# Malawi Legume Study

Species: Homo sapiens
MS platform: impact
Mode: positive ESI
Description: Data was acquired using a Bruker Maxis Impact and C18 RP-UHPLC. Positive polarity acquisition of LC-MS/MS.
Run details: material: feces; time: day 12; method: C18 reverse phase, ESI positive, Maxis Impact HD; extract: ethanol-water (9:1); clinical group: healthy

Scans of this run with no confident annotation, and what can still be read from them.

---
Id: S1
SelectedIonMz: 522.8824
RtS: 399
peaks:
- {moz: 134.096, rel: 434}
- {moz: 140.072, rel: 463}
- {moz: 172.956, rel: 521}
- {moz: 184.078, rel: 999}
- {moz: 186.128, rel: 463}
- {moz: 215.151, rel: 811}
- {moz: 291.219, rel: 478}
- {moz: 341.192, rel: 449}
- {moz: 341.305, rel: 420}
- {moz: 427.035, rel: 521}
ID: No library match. No confident formula. Fragments with one fitting formula: 140.072 C7H10NO2+.

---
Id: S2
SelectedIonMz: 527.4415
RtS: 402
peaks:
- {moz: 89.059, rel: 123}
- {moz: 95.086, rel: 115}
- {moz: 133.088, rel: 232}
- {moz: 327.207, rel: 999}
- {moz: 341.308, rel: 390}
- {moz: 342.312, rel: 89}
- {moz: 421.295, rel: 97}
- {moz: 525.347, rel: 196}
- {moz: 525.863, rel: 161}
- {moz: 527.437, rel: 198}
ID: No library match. No confident formula. Fragments with one fitting formula: 95.086 C7H11+, 89.059 C4H9O2+.

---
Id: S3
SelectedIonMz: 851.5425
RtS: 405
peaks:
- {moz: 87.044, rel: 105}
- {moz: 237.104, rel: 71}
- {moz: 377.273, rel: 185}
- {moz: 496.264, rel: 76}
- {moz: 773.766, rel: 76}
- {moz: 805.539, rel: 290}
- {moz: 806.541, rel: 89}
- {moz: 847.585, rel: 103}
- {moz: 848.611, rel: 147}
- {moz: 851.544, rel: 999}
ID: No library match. No confident formula. Losses from the precursor: CH2O2 to 805.539. Fragments with one fitting formula: 87.044 C4H7O2+.

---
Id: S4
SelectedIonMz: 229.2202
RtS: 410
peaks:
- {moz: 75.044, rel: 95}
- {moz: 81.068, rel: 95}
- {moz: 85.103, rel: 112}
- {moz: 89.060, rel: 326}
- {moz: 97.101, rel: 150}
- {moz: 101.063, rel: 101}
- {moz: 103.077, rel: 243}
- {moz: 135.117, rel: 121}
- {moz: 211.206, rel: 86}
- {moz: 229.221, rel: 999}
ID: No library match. No confident formula.

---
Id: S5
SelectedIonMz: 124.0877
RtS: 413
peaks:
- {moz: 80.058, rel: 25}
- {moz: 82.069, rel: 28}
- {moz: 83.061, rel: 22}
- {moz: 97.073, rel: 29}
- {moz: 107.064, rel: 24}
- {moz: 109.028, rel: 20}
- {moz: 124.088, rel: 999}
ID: Composition C6H10N3+; not identified further.

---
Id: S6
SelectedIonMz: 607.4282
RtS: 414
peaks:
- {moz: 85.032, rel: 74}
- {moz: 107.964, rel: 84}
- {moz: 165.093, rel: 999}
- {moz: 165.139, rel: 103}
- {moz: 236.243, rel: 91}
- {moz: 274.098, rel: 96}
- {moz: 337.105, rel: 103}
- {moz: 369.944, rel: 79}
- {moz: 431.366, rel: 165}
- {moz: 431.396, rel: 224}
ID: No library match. No confident formula. Losses from the precursor: C6H8O6 to 431.396. Fragments with one fitting formula: 165.139 C10H17N2+.

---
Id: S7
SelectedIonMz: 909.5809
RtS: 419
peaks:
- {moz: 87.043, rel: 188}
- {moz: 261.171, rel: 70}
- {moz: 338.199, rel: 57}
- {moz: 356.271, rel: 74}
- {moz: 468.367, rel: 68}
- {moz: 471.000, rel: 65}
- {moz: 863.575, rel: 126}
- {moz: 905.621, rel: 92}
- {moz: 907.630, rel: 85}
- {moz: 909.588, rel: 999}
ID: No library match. No confident formula. Losses from the precursor: CH2O2 to 863.575. Fragments with one fitting formula: 87.043 C4H7O2+.

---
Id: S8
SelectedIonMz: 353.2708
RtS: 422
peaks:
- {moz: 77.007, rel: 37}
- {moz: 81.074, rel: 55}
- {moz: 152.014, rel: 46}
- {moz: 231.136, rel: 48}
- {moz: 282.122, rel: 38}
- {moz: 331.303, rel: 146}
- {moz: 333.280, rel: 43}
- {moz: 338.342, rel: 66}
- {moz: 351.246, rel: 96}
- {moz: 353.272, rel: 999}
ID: Ion formula probably C21H37O4+. This scan alone may not settle the call.

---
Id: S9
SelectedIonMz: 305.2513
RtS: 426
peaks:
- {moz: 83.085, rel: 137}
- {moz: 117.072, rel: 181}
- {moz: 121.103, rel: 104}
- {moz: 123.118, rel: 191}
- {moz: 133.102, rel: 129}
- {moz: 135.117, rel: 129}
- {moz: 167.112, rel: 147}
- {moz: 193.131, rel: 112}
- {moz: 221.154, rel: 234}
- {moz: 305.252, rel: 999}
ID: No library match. No confident formula. Fragments with one fitting formula: 83.085 C6H11+.

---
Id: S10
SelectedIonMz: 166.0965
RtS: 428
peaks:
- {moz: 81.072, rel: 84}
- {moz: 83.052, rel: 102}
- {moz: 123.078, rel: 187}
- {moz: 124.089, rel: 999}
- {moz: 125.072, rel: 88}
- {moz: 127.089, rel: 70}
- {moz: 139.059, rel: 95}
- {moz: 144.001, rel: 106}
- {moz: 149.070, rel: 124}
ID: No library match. Ranked ion formulas (unconfirmed): C8H12N3O+ (58% of fragment height). Top candidate: [M+H]+ of C8H11N3O. Under C8H12N3O+: fragments: 149.070 C8H9N2O+, 125.072 C6H9N2O+. Losses from the precursor: NH3 to 149.070.

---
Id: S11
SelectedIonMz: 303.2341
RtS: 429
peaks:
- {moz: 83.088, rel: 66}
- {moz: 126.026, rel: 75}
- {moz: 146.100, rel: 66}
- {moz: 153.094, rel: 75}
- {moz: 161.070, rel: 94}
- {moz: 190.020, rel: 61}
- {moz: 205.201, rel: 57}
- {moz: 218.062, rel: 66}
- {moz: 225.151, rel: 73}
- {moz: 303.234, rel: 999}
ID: Ion formula probably C20H31O2+. This scan alone may not settle the call.

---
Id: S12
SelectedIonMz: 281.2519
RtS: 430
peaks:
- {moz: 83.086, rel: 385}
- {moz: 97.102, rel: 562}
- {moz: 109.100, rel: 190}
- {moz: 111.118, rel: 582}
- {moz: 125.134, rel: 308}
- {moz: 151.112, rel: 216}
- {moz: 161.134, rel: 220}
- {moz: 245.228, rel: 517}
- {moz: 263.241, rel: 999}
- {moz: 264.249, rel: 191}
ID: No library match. No confident formula. Losses from the precursor: H2O to 263.241.

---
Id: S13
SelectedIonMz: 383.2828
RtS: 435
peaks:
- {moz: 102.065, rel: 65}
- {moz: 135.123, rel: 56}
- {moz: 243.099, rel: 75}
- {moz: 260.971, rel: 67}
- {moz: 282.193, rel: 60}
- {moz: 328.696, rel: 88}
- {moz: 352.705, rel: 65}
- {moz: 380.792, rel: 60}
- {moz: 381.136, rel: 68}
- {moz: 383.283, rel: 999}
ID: Ion formula probably C22H39O5+. This scan alone may not settle the call.

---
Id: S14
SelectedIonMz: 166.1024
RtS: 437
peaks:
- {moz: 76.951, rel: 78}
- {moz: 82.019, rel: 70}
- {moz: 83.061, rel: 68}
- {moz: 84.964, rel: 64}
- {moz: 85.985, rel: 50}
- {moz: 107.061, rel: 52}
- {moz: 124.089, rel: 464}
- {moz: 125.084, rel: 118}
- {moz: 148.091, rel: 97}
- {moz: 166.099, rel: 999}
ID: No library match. No confident formula. Losses from the precursor: H2O to 148.091.

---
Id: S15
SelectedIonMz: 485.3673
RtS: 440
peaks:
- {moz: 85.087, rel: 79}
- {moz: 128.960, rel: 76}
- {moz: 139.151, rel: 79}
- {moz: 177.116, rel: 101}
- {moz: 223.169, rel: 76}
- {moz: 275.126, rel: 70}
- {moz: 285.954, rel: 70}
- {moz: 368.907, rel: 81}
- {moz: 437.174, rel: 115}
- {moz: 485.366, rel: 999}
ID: Ion formula probably C31H49O4+. This scan alone may not settle the call.

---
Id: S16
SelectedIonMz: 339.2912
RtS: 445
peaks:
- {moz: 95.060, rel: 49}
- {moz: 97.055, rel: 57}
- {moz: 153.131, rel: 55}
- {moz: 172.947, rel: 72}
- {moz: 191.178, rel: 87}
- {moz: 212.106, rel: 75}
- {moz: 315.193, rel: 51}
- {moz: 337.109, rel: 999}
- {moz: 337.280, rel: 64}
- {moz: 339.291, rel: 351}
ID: Ion formula probably C21H39O3+. This scan alone may not settle the call.

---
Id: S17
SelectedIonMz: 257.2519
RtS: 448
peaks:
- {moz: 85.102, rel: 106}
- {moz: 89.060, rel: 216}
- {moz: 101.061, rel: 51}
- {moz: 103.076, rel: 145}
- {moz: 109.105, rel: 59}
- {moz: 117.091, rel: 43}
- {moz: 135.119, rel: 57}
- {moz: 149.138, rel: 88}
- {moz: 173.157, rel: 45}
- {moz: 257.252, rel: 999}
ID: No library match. No confident formula.

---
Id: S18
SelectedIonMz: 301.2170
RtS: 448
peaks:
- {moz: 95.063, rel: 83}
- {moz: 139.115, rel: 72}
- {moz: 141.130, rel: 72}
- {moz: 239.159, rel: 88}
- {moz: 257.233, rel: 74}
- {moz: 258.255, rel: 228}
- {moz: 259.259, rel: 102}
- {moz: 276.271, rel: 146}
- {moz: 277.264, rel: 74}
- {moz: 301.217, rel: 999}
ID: Ion formula probably C20H29O2+. This scan alone may not settle the call.

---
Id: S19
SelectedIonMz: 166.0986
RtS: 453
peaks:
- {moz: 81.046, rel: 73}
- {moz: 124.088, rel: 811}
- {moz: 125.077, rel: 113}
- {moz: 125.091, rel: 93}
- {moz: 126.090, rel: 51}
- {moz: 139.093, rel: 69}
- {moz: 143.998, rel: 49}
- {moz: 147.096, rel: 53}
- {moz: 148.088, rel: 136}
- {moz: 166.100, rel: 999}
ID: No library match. Ranked ion formulas (unconfirmed): C8H12N3O+ (47% of fragment height); C6H17NO2P+ (47% of fragment height). Losses from the precursor: H2O to 148.088, C2H2O to 124.088. Fragments with one fitting formula: 81.046 C4H5N2+.

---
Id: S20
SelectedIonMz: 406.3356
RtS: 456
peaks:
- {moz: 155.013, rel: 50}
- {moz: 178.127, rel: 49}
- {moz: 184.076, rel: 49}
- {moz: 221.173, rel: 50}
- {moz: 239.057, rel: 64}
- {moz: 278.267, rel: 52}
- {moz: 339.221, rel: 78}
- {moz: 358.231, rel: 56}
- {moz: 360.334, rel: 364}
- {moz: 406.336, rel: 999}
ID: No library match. No confident formula.

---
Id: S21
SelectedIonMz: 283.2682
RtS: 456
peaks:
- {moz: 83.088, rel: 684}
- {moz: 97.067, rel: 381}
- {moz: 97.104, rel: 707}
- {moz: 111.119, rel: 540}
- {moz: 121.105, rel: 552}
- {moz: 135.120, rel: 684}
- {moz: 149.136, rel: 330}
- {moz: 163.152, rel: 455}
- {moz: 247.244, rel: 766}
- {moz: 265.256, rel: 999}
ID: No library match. No confident formula. Losses from the precursor: H2O to 265.256.

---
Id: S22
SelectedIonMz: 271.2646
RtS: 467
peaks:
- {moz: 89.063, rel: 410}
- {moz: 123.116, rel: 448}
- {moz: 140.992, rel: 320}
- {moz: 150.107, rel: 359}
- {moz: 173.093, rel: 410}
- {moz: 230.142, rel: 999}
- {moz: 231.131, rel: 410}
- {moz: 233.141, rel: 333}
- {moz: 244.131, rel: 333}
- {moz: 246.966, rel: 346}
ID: Ion formula probably C17H35O2+. This scan alone may not settle the call.

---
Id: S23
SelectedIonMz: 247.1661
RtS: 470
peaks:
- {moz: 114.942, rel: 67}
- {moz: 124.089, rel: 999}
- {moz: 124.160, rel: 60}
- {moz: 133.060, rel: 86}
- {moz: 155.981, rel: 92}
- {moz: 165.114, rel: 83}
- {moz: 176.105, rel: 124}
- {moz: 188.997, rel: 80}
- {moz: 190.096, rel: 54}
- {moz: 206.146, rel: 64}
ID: Composition C12H19N6+; not identified further. This scan alone may not settle the call. Much of the strong signal is not assigned to this ion.

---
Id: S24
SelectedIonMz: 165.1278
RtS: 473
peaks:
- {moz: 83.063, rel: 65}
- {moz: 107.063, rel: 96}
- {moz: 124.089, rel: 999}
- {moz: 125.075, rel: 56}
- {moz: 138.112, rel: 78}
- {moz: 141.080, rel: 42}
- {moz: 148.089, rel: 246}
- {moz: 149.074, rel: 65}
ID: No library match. Ranked ion formulas (unconfirmed): C11H17O+ (49% of fragment height). Top candidate: [M+H]+ of C11H16O.

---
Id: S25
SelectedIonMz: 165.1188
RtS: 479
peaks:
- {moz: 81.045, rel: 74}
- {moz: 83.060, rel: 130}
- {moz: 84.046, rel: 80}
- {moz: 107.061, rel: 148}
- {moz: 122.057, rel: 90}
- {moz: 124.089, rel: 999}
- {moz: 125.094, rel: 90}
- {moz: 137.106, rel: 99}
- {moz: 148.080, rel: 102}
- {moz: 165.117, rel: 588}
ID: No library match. No confident formula.

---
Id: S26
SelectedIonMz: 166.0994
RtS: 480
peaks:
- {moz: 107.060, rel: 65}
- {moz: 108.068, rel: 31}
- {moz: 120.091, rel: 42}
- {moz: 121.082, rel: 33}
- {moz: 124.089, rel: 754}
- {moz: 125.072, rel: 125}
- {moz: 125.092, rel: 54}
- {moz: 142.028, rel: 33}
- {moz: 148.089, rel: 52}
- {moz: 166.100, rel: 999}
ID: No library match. Ranked ion formulas (unconfirmed): C6H17NO2P+ (43% of fragment height). Losses from the precursor: C2H2O to 124.089.

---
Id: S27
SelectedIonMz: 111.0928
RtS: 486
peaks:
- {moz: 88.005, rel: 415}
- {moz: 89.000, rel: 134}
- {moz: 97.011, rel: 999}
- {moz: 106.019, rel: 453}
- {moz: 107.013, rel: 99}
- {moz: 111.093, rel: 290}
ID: Ion formula probably C6H11N2+. This scan alone may not settle the call. Much of the strong signal is not assigned to this ion.

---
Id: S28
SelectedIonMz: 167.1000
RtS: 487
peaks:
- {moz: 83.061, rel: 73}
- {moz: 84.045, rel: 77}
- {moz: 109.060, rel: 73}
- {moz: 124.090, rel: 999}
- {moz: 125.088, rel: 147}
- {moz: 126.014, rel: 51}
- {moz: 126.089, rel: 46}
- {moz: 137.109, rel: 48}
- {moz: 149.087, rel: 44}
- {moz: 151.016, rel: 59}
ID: Ion formula probably C8H12N3O+. The selected precursor is its M+1 isotope peak.

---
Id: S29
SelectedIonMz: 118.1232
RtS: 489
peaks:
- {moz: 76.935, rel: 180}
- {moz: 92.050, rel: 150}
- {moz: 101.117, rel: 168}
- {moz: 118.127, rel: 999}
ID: Ion formula probably C6H16NO+.

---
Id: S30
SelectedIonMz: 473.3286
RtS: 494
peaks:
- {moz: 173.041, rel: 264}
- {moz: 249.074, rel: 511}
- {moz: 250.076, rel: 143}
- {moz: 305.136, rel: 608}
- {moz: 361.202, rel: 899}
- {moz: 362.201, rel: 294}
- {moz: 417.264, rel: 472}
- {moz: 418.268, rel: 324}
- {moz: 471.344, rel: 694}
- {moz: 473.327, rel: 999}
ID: Ion formula probably C29H45O5+.
Peaks:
249.074 = C13H13O5+
305.136 = C17H21O5+
361.202 = C21H29O5+
417.264 = C25H37O5+ (C4H8 lost)
473.327 = precursor
